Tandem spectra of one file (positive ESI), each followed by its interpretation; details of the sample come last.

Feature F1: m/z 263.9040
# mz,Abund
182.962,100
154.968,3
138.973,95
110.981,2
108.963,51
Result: Reads as inorganic or metal-containing ion. RT = 0.3 min

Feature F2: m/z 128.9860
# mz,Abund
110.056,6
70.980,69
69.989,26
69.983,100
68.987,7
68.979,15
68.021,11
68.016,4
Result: Reads as inorganic or metal-containing ion. RT = 0.4 min

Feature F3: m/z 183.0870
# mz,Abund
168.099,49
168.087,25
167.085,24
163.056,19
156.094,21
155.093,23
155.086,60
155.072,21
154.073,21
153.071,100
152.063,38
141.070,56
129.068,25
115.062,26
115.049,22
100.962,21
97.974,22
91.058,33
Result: Tentative composition C6H15O6+. Much of the strong signal is not assigned to this ion. RT = 6.5 min

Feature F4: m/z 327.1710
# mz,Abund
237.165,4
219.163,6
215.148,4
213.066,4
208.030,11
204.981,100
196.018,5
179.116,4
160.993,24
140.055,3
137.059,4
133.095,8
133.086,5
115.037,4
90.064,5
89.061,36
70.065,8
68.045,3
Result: Tentative composition C19H23N2O3+. This spectrum alone may not be enough to confirm it. Much of the strong signal is not assigned to this ion. RT = 3.3 min

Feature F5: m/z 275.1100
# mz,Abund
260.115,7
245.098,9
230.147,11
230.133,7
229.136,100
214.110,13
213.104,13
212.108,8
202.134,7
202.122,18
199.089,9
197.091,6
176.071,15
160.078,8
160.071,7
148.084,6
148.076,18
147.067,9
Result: Reads as calcium adduct ion (CaC13H19N2O2+). RT = 4.3 min

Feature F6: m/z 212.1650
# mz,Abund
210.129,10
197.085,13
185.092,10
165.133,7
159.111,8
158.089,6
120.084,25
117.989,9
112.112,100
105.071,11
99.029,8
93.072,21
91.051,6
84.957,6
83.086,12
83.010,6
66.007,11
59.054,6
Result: Tentative composition C12H22NO2+. RT = 4.3 min.
Annotated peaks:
m/z 83.086 C6H11+
m/z 105.071 C8H9+
m/z 112.112 C7H14N+

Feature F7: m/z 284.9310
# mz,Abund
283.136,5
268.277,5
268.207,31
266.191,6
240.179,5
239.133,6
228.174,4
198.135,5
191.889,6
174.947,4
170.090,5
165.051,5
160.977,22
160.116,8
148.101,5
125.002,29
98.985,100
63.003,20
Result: Reads as inorganic or metal-containing ion. A better scan would help confirm this. RT = 5.9 min

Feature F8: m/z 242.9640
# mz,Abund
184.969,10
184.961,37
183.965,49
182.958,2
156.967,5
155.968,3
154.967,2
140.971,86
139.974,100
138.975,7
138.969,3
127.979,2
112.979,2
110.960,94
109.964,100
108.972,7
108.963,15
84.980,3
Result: Reads as inorganic or metal-containing ion. RT = 0.3 min

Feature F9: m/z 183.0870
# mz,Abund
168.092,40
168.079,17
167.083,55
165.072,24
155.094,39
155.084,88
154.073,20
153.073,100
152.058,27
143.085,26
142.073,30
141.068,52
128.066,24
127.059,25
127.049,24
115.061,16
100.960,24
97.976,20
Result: Tentative composition C6H15O6+. Much of the strong signal is not assigned to this ion. RT = 6.5 min

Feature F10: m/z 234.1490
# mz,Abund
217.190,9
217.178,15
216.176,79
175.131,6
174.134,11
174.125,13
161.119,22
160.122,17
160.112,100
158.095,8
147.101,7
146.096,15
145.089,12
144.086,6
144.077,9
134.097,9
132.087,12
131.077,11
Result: Tentative composition C14H20NO2+. RT = 3.9 min

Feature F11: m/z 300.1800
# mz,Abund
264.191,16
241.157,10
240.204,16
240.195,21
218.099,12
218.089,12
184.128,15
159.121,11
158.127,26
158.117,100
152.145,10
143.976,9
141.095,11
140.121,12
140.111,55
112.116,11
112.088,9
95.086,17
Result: Tentative composition C15H26NO5+. Much of the strong signal is not assigned to this ion. RT = 4.1 min

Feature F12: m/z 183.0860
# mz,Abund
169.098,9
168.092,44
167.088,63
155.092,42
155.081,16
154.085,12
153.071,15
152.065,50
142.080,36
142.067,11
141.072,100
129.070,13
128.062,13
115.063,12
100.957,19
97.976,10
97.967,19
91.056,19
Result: Tentative composition C6H15O6+. Much of the strong signal is not assigned to this ion. RT = 6.2 min

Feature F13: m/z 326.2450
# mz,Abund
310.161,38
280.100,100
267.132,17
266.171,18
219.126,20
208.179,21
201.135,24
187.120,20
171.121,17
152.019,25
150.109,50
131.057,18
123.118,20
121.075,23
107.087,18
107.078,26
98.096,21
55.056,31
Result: Tentative composition C20H33NNaO+. This ion alone may not settle the call. RT = 8.3 min

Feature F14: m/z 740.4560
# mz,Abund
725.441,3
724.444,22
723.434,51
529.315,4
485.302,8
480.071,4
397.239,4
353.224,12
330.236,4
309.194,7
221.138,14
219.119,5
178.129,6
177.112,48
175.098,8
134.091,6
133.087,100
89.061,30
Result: Tentatively HO-PEG16-OH, OCCOCCOCCOCCOCCOCCOCCOCCOCCOCCOCCOCCOCCOCCOCCOCCO (C32H66O17, [M+NH4]+). Class: Organooxygen compounds. A better scan would help confirm this. RT = 4.9 min.
Chance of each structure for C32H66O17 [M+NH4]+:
HO-PEG16-OH, OCCOCCOCCOCCOCCOCCOCCOCCOCCOCCOCCOCCOCCOCCOCCOCCO (0.64)
not listed (0.36)
Annotated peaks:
m/z 89.061 C4H9O2+
m/z 133.087 C6H13O3+
m/z 175.098 C8H15O4+
m/z 177.112 C8H17O4+
m/z 219.119 C17H15+
m/z 221.138 C10H21O5+
m/z 353.224 C27H29+
m/z 723.434 C32H67O17+

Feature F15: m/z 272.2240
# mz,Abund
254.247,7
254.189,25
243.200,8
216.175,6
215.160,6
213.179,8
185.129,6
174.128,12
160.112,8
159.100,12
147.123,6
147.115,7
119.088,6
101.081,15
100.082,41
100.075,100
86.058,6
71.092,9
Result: Likely formula C15H29NO3 ([M+H]+, ion C15H30NO3+). A better scan would help confirm this. RT = 7.2 min.
Annotated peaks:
m/z 100.075 C5H10NO+
m/z 147.115 C11H15+
m/z 174.128 C12H16N+

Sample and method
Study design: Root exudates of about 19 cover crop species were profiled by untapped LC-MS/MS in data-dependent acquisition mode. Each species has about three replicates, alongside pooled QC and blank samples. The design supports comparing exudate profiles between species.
Run type: blank
Dataset: CoverCrop RootExudates LCMS/MS DDA
Accession: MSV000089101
